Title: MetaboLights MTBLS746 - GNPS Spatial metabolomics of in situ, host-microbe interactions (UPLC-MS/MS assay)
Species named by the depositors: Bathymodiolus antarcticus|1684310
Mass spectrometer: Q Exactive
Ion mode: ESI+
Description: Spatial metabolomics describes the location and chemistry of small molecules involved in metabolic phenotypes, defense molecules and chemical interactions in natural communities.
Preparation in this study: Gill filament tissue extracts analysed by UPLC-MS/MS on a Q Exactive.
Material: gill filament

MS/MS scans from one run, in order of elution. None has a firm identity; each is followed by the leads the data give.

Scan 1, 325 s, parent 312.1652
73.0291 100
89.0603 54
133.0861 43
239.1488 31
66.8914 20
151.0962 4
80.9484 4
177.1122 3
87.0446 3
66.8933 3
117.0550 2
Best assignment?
C12H26NO8+; most likely C12H22O8 as [M+NH4]+. No structure assigned. Class: Carboxylic acids and derivatives. (p = 0.73).
Annotated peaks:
73.0291 = C3H5O2+
89.0603 = C4H9O2+
133.0861 = C6H13O3+
151.0962 = C6H15O4+
239.1488 = C10H23O6+ loss of C2H3NO2
Chance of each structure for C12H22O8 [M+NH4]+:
0.18 O=COCCOCCOCCOCCOCCOC=O (in silico)
0.82 not listed

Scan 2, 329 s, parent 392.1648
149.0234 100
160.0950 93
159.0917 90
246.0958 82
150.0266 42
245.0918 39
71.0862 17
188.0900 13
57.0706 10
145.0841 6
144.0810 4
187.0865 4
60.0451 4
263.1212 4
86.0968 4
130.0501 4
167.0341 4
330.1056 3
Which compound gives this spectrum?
Low-mass fragments fit 159.0917 C10H11N2+, 71.0862 C5H11+, 57.0706 C4H9+. Often a marker: 159.0917 (tryptophan immonium); isomers are possible.

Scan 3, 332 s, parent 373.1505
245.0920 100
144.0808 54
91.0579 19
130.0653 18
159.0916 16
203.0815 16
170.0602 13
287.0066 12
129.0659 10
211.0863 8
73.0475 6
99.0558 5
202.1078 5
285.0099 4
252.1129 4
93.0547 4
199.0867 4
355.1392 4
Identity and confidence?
Best ion formula, uncertain: C18H21N4O5+. (p = 0.62).
Annotated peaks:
93.0547 = C3H9O3+
99.0558 = C4H7N2O+
129.0659 = C5H9N2O2+
130.0653 = C9H8N+
144.0808 = C10H10N+
159.0916 = C10H11N2+
170.0602 = C11H8NO+
202.1078 = C9H16NO4+
203.0815 = C11H11N2O2+
211.0863 = C13H11N2O+
245.0920 = C13H13N2O3+
252.1129 = C15H14N3O+

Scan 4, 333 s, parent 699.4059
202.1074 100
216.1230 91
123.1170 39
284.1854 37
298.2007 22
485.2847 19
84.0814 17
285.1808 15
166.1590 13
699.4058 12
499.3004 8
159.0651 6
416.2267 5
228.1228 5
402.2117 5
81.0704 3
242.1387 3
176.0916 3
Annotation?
Low-mass fragments fit 166.1590 C11H20N+, 123.1170 C9H15+, 84.0814 C5H10N+. Often a marker: 84.0814 (lysine or pipecolate immonium); isomers are possible.

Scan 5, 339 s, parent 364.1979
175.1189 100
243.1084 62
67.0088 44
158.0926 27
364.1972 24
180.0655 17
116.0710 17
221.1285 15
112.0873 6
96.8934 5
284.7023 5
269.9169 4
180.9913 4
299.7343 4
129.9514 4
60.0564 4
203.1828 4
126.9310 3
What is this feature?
Best ion formula, uncertain: C17H26N5O4+. (p = 0.74).
Annotated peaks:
112.0873 = C5H10N3+
116.0710 = C5H10NO2+
158.0926 = C6H12N3O2+
175.1189 = C6H15N4O2+
180.0655 = C9H10NO3+
221.1285 = C12H17N2O2+
364.1972 = precursor
Chance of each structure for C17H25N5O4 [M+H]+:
0.29 CC(=O)NC(Cc1ccccc1)C(=O)NC(CCCN=C(N)N)C(=O)O
0.06 CCC(C(N)=O)(C(=O)NC(CCCNC(=N)N)C(=O)O)c1ccccc1 (in silico)
0.65 not listed

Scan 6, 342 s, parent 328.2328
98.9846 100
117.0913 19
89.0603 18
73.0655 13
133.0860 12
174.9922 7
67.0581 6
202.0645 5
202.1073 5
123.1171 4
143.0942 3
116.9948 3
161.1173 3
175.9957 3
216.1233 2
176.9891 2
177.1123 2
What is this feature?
Composition C14H34NO7+; not identified further. Some main peaks are unassigned, so the spectrum may be mixed.

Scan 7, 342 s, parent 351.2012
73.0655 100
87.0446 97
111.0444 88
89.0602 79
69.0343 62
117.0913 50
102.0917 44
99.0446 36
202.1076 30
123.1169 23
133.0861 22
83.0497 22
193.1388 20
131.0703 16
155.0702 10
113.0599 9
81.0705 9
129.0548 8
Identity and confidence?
C16H31O8+; most likely C16H30O8 as [M+H]+. No structure assigned. (p = 0.82).
Annotated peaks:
69.0343 = C4H5O+
73.0655 = C4H9O+
81.0705 = C6H9+
83.0497 = C5H7O+
87.0446 = C4H7O2+
89.0602 = C4H9O2+
99.0446 = C5H7O2+
111.0444 = C6H7O2+
113.0599 = C6H9O2+
117.0913 = C6H13O2+
123.1169 = C9H15+
129.0548 = C6H9O3+
131.0703 = C6H11O3+
133.0861 = C6H13O3+
155.0702 = C8H11O3+
Chance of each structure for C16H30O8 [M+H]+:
0.09 OCCOCCOCCOCC#CCOCCOCCOCCO
0.06 C#COCCOCCOCCOCCOCCOCCOCCO
0.85 not listed

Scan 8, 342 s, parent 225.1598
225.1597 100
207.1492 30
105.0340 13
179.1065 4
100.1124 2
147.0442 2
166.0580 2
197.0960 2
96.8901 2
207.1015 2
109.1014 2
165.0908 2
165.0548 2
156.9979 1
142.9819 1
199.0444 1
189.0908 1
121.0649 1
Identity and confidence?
Best ion formula, uncertain: C12H21N2O2+. (p = 0.85).
Annotated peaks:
100.1124 = C6H14N+
105.0340 = C7H5O+
109.1014 = C8H13+
165.0908 = C10H13O2+ loss of C2H8N2
179.1065 = C11H15O2+ loss of CH6N2
207.1492 = C12H19N2O+ loss of H2O
225.1597 = precursor

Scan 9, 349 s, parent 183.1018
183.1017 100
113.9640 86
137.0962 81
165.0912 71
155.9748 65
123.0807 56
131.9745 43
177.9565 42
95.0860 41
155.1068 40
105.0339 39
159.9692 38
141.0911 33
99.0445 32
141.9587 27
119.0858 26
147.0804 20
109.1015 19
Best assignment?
C10H15O3+; most likely C10H14O3 as [M+H]+. No structure assigned. A better scan would help confirm this. (p = 0.73).
Annotated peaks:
95.0860 = C7H11+ loss of C3H4O3
99.0445 = C5H7O2+ loss of C5H8O
105.0339 = C7H5O+ loss of C3H10O2
109.1015 = C8H13+ loss of C2H2O3
119.0858 = C9H11+ loss of CH2O2 + H2O
123.0807 = C8H11O+ loss of C2H4O2
137.0962 = C9H13O+ loss of CH2O2
141.0911 = C8H13O2+ loss of C2H2O
147.0804 = C10H11O+ loss of 2 H2O
155.1068 = C9H15O2+ loss of CO
165.0912 = C10H13O2+ loss of H2O
183.1017 = precursor

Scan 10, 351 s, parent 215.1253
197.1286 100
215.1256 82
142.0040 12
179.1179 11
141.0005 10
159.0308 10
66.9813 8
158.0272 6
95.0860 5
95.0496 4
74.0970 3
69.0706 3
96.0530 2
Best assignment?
Composition C9H20NaO4+; not identified further. Another ion of the same compound would help confirm this. Some main peaks are unassigned, so the spectrum may be mixed.

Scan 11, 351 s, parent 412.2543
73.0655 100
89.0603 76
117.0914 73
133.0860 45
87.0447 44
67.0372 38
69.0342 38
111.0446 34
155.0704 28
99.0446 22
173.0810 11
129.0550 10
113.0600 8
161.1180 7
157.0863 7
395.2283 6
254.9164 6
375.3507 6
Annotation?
Best ion formula, uncertain: C18H38NO9+. (p = 0.61).
Annotated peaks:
69.0342 = C4H5O+
73.0655 = C4H9O+
87.0447 = C4H7O2+
89.0603 = C4H9O2+
99.0446 = C5H7O2+
111.0446 = C6H7O2+
113.0600 = C6H9O2+
117.0914 = C6H13O2+
129.0550 = C6H9O3+
133.0860 = C6H13O3+
155.0704 = C8H11O3+
157.0863 = C8H13O3+
161.1180 = C8H17O3+
173.0810 = C8H13O4+
395.2283 = C18H35O9+ loss of NH3
Chance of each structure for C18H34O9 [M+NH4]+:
0.13 C#COCCOCCOCCOCCOCCOCCOCCOCCO
0.87 not listed

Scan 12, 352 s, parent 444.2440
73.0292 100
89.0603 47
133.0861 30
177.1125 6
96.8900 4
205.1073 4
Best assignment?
C18H38NO11+; most likely C18H34O11 as [M+NH4]+. No structure assigned. Class: Carboxylic acids and derivatives. (p = 0.81).
Annotated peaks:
73.0292 = C3H5O2+
89.0603 = C4H9O2+
133.0861 = C6H13O3+
177.1125 = C8H17O4+
Chance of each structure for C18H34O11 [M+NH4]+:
0.15 O=C(O)CCOCCOCCOCCOCCOCCOCCOCCC(=O)O
0.14 O=COCCOCCOCCOCCOCCOCCOCCOCCOC=O (in silico)
0.71 not listed

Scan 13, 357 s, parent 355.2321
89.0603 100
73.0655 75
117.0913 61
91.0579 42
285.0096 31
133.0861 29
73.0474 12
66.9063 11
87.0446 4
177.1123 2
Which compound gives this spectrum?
Tentatively CCOCCOCCOCCOCCOCCOCCOCCO (C16H34O8, [M+H]+). Class: Organooxygen compounds. (p = 0.53).
Annotated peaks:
73.0655 = C4H9O+
87.0446 = C4H7O2+
89.0603 = C4H9O2+
117.0913 = C6H13O2+
133.0861 = C6H13O3+
Chance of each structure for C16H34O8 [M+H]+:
0.53 CCOCCOCCOCCOCCOCCOCCOCCO
0.47 not listed

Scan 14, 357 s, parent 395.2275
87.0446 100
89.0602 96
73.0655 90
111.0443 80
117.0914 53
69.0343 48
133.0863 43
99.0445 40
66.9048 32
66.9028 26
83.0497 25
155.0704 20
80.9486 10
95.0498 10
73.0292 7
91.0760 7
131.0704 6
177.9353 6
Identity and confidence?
Best ion formula, uncertain: C18H35O9+. (p = 0.55).
Annotated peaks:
69.0343 = C4H5O+
73.0292 = C3H5O2+
73.0655 = C4H9O+
83.0497 = C5H7O+
87.0446 = C4H7O2+
89.0602 = C4H9O2+
91.0760 = C4H11O2+
95.0498 = C6H7O+
99.0445 = C5H7O2+
111.0443 = C6H7O2+
117.0914 = C6H13O2+
131.0704 = C6H11O3+
133.0863 = C6H13O3+
155.0704 = C8H11O3+

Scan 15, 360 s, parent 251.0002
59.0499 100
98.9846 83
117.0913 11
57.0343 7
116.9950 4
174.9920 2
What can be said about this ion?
No annotation.

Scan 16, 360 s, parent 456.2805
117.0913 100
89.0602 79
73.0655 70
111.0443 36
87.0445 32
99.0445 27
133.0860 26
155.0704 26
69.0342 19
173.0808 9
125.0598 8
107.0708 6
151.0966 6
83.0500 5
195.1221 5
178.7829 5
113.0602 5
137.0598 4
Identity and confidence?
Best ion formula, uncertain: C20H42NO10+. (p = 0.65).
Annotated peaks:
69.0342 = C4H5O+
73.0655 = C4H9O+
83.0500 = C5H7O+
87.0445 = C4H7O2+
89.0602 = C4H9O2+
99.0445 = C5H7O2+
107.0708 = C4H11O3+
111.0443 = C6H7O2+
113.0602 = C6H9O2+
117.0913 = C6H13O2+
125.0598 = C7H9O2+
133.0860 = C6H13O3+
137.0598 = C8H9O2+
151.0966 = C6H15O4+
155.0704 = C8H11O3+
173.0808 = C8H13O4+

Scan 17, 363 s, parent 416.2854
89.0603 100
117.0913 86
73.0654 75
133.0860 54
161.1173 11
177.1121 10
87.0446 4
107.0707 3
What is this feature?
[M+NH4]+ of C18H38O9, probably 3,6,9,12,15,18,21,24-octaoxahexacosan-1-ol, CCOCCOCCOCCOCCOCCOCCOCCOCCO. Class: Organooxygen compounds. (p = 0.74).
Annotated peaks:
73.0654 = C4H9O+ (piece *CCOCC)
87.0446 = C4H7O2+
89.0603 = C4H9O2+
117.0913 = C6H13O2+ (piece *CCOCCOCC)
133.0860 = C6H13O3+
161.1173 = C8H17O3+ (piece *CCOCCOCCOCC)
177.1121 = C8H17O4+
Chance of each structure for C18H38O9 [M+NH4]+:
0.74 3,6,9,12,15,18,21,24-octaoxahexacosan-1-ol, CCOCCOCCOCCOCCOCCOCCOCCOCCO
0.26 not listed

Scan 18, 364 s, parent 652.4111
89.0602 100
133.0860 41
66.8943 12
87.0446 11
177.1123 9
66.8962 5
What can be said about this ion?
[M+NH4]+ of C28H58O15, probably HO-PEG14-OH, OCCOCCOCCOCCOCCOCCOCCOCCOCCOCCOCCOCCOCCOCCO. Class: Organooxygen compounds. (p = 0.85).
Annotated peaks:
87.0446 = C4H7O2+
89.0602 = C4H9O2+ (piece *CCOCCO)
133.0860 = C6H13O3+ (piece *CCOCCOCCO)
177.1123 = C8H17O4+ (piece *CCOCCOCCOCCO)
Chance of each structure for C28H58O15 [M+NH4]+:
0.85 HO-PEG14-OH, OCCOCCOCCOCCOCCOCCOCCOCCOCCOCCOCCOCCOCCOCCO
0.15 not listed

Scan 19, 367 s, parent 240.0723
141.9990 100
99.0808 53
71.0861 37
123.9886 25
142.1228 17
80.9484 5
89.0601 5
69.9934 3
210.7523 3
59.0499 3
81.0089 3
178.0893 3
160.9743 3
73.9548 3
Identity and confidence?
Best ion formula, uncertain: C8H18NO3S2+. (p = 0.88).
Annotated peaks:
71.0861 = C5H11+
89.0601 = C4H9O2+
99.0808 = C6H11O+
123.9886 = C2H6NOS2+
141.9990 = C2H8NO2S2+ loss of C6H10O
142.1228 = C8H16NO+ loss of H2O2S2

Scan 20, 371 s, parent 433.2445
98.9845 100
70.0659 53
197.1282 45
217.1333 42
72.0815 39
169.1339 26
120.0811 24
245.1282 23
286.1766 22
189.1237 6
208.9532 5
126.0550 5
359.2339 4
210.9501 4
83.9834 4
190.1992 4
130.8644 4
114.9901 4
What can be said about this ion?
C22H33N4O5+; most likely C22H32N4O5 as [M+H]+. No structure assigned. Class: Polypeptides. (p = 0.93).
Annotated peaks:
70.0659 = C4H8N+
72.0815 = C4H10N+
120.0811 = C8H10N+
126.0550 = C6H8NO2+
169.1339 = C9H17N2O+
189.1237 = C8H17N2O3+
197.1282 = C10H17N2O2+
217.1333 = C13H17N2O+
245.1282 = C14H17N2O2+
286.1766 = C13H24N3O4+
Chance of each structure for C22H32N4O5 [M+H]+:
0.22 CC(NC(=O)C(NC(=O)C1CCCN1C(=O)C(N)Cc1ccccc1)C(C)C)C(=O)O (in silico)
0.78 not listed

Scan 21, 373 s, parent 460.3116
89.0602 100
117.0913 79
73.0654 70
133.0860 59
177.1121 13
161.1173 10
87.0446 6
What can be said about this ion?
[M+NH4]+ of C20H42O10, probably PEG-10EO, CCOCCOCCOCCOCCOCCOCCOCCOCCOCCO. Class: Organooxygen compounds. (p = 0.74).
Annotated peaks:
73.0654 = C4H9O+ (piece *CCOCC)
87.0446 = C4H7O2+
89.0602 = C4H9O2+
117.0913 = C6H13O2+ (piece *CCOCCOCC)
133.0860 = C6H13O3+
161.1173 = C8H17O3+ (piece *CCOCCOCCOCC)
177.1121 = C8H17O4+
Chance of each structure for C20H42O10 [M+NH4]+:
0.74 PEG-10EO, CCOCCOCCOCCOCCOCCOCCOCCOCCOCCO
0.26 not listed

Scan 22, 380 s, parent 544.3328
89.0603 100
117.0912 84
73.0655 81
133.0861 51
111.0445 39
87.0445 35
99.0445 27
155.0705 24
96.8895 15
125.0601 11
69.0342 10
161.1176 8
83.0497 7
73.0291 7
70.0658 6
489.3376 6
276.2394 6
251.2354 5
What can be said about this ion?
Best ion formula, uncertain: C24H50NO12+. (p = 0.65).
Annotated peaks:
69.0342 = C4H5O+
70.0658 = C4H8N+
73.0291 = C3H5O2+
73.0655 = C4H9O+
83.0497 = C5H7O+
87.0445 = C4H7O2+
89.0603 = C4H9O2+
99.0445 = C5H7O2+
111.0445 = C6H7O2+
117.0912 = C6H13O2+
125.0601 = C7H9O2+
133.0861 = C6H13O3+
155.0705 = C8H11O3+
161.1176 = C8H17O3+

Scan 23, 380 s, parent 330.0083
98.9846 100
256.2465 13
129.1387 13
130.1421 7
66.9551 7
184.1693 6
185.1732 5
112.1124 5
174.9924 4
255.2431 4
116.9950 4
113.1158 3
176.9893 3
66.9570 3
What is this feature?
Low-mass fragments fit 129.1387 C7H17N2+, 112.1124 C7H14N+.

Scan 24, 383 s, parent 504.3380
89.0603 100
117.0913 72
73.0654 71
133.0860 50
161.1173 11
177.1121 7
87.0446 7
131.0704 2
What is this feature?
Tentatively CCOCCOCCOCCOCCOCCOCCOCCOCCOCCOCCO (C22H46O11, [M+NH4]+). Class: Organooxygen compounds. (p = 0.62).
Annotated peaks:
73.0654 = C4H9O+
87.0446 = C4H7O2+
89.0603 = C4H9O2+
117.0913 = C6H13O2+
133.0860 = C6H13O3+
161.1173 = C8H17O3+
177.1121 = C8H17O4+
Chance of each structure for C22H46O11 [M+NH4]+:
0.62 CCOCCOCCOCCOCCOCCOCCOCCOCCOCCOCCO
0.38 not listed

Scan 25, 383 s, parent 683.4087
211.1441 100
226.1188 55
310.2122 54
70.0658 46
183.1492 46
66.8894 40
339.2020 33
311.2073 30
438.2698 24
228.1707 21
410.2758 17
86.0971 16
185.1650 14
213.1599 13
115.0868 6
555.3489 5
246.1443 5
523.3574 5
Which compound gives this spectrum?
Best ion formula, uncertain: C31H55N8O9+. (p = 0.71).
Annotated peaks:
70.0658 = C4H8N+
86.0971 = C5H12N+
115.0868 = C5H11N2O+
183.1492 = C10H19N2O+
185.1650 = C10H21N2O+
211.1441 = C11H19N2O2+
213.1599 = C11H21N2O2+
226.1188 = C10H16N3O3+
228.1707 = C11H22N3O2+
310.2122 = C14H26N6O2+•
311.2073 = C14H31O7+
339.2020 = C15H31O8+
410.2758 = C19H40NO8+
523.3574 = C21H47N8O7+
555.3489 = C21H47N8O9+
